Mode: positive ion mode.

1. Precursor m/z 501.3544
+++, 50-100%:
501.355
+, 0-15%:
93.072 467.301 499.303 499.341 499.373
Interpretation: Best ion formula, uncertain: C29H50NaO5+. This scan alone may not settle the call. Eluted at 6.8 min.

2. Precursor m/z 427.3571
+++, 50-100%:
165.090 [C10H13O2+]
+, 0-15%:
137.094 149.133 166.093 205.121 [C13H17O2+] 339.219 355.216 357.231 373.229
Interpretation: Composition C29H47O2+; not identified further. Likely class: Prenol lipids. This scan alone may not settle the call. Eluted at 7.4 min.
Chance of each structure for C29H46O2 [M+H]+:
  CC(C)=CCCC(C)=CCCC(C)CCCC1(C)CCc2c(C)c(O)c(C)c(C)c2O1 (42%)
  CC(C)=CCCC(C)=CCCC(C)=CCCC(C)CCc1c(C)c(O)c(C)c(C)c1O (6%)
  not listed (52%)

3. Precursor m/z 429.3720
+++, 50-100%:
165.091 [C10H13O2+]
++, 15-50%:
166.092
+, 0-15%:
137.094 191.105 [C12H15O2+] 205.125 355.217 356.224 371.187 373.227 374.228
Interpretation: Best ion formula, uncertain: C29H49O2+. This scan alone may not settle the call. Eluted at 7.4 min.

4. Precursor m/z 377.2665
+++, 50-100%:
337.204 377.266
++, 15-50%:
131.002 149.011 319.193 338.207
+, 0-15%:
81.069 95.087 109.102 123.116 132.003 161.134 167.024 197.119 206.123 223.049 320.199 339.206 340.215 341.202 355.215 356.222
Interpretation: Best ion formula, uncertain: C21H38NaO4+. This ion alone may not settle the call. Some main peaks are unassigned, so the spectrum may be mixed. Eluted at 7.7 min.

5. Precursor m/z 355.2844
+++, 50-100%:
95.086 [C7H11+] 109.100 [C8H13+] 263.237 [C18H31O+ (loss of C3H8O3)]
++, 15-50%:
67.057 81.071 83.087 91.054 [C7H7+] 93.069 [C7H9+] 107.086 [C8H11+] 119.086 [C9H11+] 121.101 [C9H13+] 123.117 [C9H15+] 133.101 [C10H13+] 135.115 137.130 147.116 [C11H15+] 149.133 151.148 [C11H19+] 161.133 [C12H17+] 163.146 175.147 [C13H19+] 189.163 [C14H21+] 245.224 264.241 337.274
+, 0-15%:
79.056 97.064 [C6H9O+] 97.103 105.070 [C8H9+] 110.105 165.162 177.161 203.180 207.173 [C14H23O+] 246.228 355.281 [precursor]
Interpretation: C21H39O4+; most likely C21H38O4 as [M+H]+. No structure assigned. Eluted at 7.7 min.

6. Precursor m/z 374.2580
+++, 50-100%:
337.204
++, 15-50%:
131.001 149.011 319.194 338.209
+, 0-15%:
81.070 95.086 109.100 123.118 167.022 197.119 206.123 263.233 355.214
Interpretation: Small ions: 109.100 C8H13+, 95.086 C7H11+. Eluted at 7.7 min.

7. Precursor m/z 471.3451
+++, 50-100%:
471.345 [precursor]
+, 0-15%:
151.075 [C9H11O2+] 152.076 235.154 321.275 [C19H38NaO2+] 322.274
Interpretation: Best ion formula, uncertain: C28H48NaO4+. This scan alone may not settle the call. Eluted at 7.8 min.

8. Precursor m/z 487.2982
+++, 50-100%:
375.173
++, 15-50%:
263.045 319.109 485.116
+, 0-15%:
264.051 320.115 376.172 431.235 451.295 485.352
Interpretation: Best ion formula, uncertain: C29H44O4P+. This scan alone may not settle the call. Eluted at 7.8 min.

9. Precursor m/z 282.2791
+++, 50-100%:
83.086 [C6H11+] 93.070 [C7H9+] 95.085 [C7H11+] 97.065 [C6H9O+] 97.101 [C7H13+] 100.076 [C5H10NO+] 107.085 [C8H11+] 111.080 [C7H11O+] 114.091 [C6H12NO+] 121.101 [C9H13+] 135.116 [C10H15+] 240.268 [C16H34N+ (loss of C2H2O)] 282.279 [precursor]
++, 15-50%:
69.071 79.055 81.070 [C6H9+] 86.060 [C4H8NO+] 109.101 [C8H13+] 111.117 [C8H15+] 125.096 [C8H13O+] 128.107 [C7H14NO+] 139.111 [C9H15O+] 142.121 [C8H16NO+] 149.132 [C11H17+] 153.126 156.138 [C9H18NO+] 163.149 247.241 [C18H31+ (loss of H2O + NH3)] 265.252 [C18H33O+ (loss of NH3)]
+, 0-15%:
85.100 [C6H13+] 123.117 [C9H15+] 167.143 [C11H19O+] 170.154 [C10H20NO+] 191.179 198.184 [C12H24NO+ (loss of C6H12)] 264.266
Interpretation: A weak lead: FA 18:1 amide, C18H35NO, [M+H]+. Eluted at 8.0 min.

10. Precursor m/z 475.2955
+++, 50-100%:
251.046 [C12H12O4P+] 307.109 [C16H20O4P+] 363.172 [C20H28O4P+]
++, 15-50%:
308.114 364.172
+, 0-15%:
165.090 252.053 343.193 419.238 475.302
Interpretation: C28H44O4P+; most likely C28H43O4P as [M+H]+. No structure assigned. Eluted at 8.0 min.
Chance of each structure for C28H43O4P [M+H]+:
  bis(2,4-ditert-butylphenyl) hydrogen phosphate, CC(C)(C)c1ccc(OP(=O)(O)Oc2ccc(C(C)(C)C)cc2C(C)(C)C)c(C(C)(C)C)c1 (30%)
  bis(2,6-ditert-butylphenyl) hydrogen phosphate, CC(C)(C)c1cccc(C(C)(C)C)c1OP(=O)(O)Oc1c(C(C)(C)C)cccc1C(C)(C)C (7%)
  CC(C)(C)CC(C)(C)c1ccc(OP(=O)(O)Oc2ccc(C(C)(C)CC(C)(C)C)cc2)cc1 (4%)
  bis(3,5-ditert-butylphenyl) hydrogen phosphate, CC(C)(C)c1cc(OP(=O)(O)Oc2cc(C(C)(C)C)cc(C(C)(C)C)c2)cc(C(C)(C)C)c1 (3%)
  not listed (56%)

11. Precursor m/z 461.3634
+++, 50-100%:
165.091 [C10H13O2+]
++, 15-50%:
163.110 205.121 [C13H17O2+]
+, 0-15%:
81.071 123.116 [C9H15+] 137.096 [C9H13O+] 149.096 [C10H13O+] 166.093 173.098 175.113 177.094 189.091 [C12H13O2+] 191.103 201.126 337.210 413.339 [C28H45O2+ (loss of CH4O2)] 441.335 459.343
Interpretation: C29H49O4+; most likely C29H48O4 as [M+H]+. No structure assigned. Eluted at 8.1 min.
Chance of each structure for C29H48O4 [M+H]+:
  13'-carboxy-alpha-tocopherol, Cc1c(C)c2c(c(C)c1O)CCC(C)(CCCC(C)CCCC(C)CCCC(C)C(=O)O)O2 (30%)
  Cc1c(O)cc2c(c1C)OC(C)(CCCC(C)C(CCC(C)CCCC(C)C)C(=O)O)CC2 (5%)
  not listed (65%)

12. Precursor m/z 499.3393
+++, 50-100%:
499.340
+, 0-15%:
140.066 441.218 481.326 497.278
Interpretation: Best ion formula, uncertain: C29H48NaO5+. This scan alone may not settle the call. Eluted at 8.1 min.

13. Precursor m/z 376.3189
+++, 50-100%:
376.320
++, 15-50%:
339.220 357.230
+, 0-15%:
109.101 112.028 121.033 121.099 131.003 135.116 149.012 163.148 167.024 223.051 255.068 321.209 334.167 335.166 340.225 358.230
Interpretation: Composition C22H43NNaO2+; not identified further. This ion alone may not settle the call. Eluted at 8.1 min.

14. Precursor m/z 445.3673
+++, 50-100%:
165.091 [C10H13O2+]
++, 15-50%:
205.121 [C13H17O2+] 428.366
+, 0-15%:
137.097 [C9H13O+] 149.096 [C10H13O+] 163.111 [C11H15O+] 164.083 166.093 177.091 [C11H13O2+] 191.104 203.106 [C13H15O2+] 219.137 [C14H19O2+] 231.138 427.356 [C29H47O2+ (loss of H2O)] 429.362
Interpretation: C29H49O3+; most likely C29H48O3 as [M+H]+. No structure assigned. Likely class: Prenol lipids. Eluted at 9.0 min.
Chance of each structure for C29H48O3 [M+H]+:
  Cc1c(C)c2c(c(C)c1O)CC(=O)C(C)(CCCC(C)CCCC(C)CCCC(C)C)O2 (17%)
  Cc1c(C)c2c(c(C)c1O)CCC(C)(CCCC(C)CCCC(C)CCCC1(C)CO1)O2 (in silico) (6%)
  not listed (77%)

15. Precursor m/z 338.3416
+++, 50-100%:
83.085 [C6H11+] 97.101 [C7H13+] 100.076 [C5H10NO+] 109.101 [C8H13+] 114.091 [C6H12NO+] 121.101 [C9H13+] 135.116 [C10H15+] 149.131 321.316 [C22H41O+ (loss of NH3)] 338.341 [precursor]
++, 15-50%:
69.071 81.069 [C6H9+] 86.061 93.071 95.086 [C7H11+] 97.065 [C6H9O+] 107.086 [C8H11+] 111.080 [C7H11O+] 111.116 [C8H15+] 123.117 [C9H15+] 125.096 [C8H13O+] 128.106 [C7H14NO+] 139.111 [C9H15O+] 142.121 [C8H16NO+] 153.128 [C10H17O+] 156.139 163.147 [C12H19+] 177.163 [C13H21+] 181.158 [C12H21O+] 296.329 303.303 [C22H39+ (loss of H2O + NH3)] 320.329 [C22H42N+ (loss of H2O)]
+, 0-15%:
79.055 184.170 [C11H22NO+] 198.184 [C12H24NO+] 268.264
Interpretation: C22H44NO+; most likely C22H43NO as [M+H]+. No structure assigned. Eluted at 9.2 min.

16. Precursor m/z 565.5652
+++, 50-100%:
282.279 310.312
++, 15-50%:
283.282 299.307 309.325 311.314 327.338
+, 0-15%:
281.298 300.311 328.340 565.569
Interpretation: Best ion formula, uncertain: C36H73N2O2+. The call may need more than this one scan. Eluted at 9.5 min.

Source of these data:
Organism or sample type: Mus musculus
Acquired on: impact
Method: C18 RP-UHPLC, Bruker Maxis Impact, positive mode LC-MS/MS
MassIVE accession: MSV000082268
